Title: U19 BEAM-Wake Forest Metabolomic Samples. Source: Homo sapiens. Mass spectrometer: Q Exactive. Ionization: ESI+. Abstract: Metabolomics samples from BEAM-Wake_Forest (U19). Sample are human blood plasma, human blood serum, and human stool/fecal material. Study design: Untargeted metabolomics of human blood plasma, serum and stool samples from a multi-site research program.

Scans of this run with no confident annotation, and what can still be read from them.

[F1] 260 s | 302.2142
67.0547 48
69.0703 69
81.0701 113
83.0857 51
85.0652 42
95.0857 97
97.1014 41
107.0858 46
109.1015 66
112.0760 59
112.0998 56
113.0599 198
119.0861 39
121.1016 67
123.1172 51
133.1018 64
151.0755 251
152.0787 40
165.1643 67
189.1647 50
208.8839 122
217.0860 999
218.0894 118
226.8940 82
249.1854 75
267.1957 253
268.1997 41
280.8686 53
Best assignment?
Ion formula probably C16H32NO2S+. This scan alone may not settle the call. Some main peaks are unassigned, so the spectrum may be mixed.

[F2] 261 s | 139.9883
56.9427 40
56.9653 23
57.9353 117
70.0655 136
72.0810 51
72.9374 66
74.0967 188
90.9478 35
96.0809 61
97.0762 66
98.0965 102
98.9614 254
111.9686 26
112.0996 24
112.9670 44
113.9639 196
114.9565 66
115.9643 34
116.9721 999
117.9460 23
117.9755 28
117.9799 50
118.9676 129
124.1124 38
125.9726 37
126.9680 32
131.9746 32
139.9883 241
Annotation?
Likely inorganic or metal-containing ion. Estimated probability 0.80.

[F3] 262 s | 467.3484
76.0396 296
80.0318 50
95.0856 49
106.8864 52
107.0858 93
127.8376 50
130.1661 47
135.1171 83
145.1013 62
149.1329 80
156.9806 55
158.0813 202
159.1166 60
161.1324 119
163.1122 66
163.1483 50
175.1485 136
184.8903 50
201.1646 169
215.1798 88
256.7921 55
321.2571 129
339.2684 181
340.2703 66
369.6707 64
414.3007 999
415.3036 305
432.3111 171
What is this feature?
[M+NH4]+ of C26H43NO5; probably Glycoursodeoxycholic acid, CC(CCC(=O)NCC(=O)O)C1CCC2C3C(O)CC4CC(O)CCC4(C)C3CCC12C or a near isomer. Estimated probability 0.81.
Assigned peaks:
- m/z 432.3111 C26H42NO4+ loss of H2O + NH3
- m/z 414.3007 C26H40NO3+ loss of 2 H2O + NH3
- m/z 339.2684 C24H35O+
- m/z 215.1798 C16H23+
- m/z 201.1646 C15H21+
- m/z 175.1485 C13H19+
- m/z 163.1483 C12H19+
- m/z 163.1122 C11H15O+
- m/z 161.1324 C12H17+
- m/z 159.1166 C12H15+
- m/z 158.0813 C7H12NO3+
- m/z 149.1329 C11H17+
- m/z 145.1013 C11H13+
- m/z 135.1171 C10H15+
- m/z 107.0858 C8H11+
- m/z 95.0856 C7H11+
- m/z 76.0396 C2H6NO2+
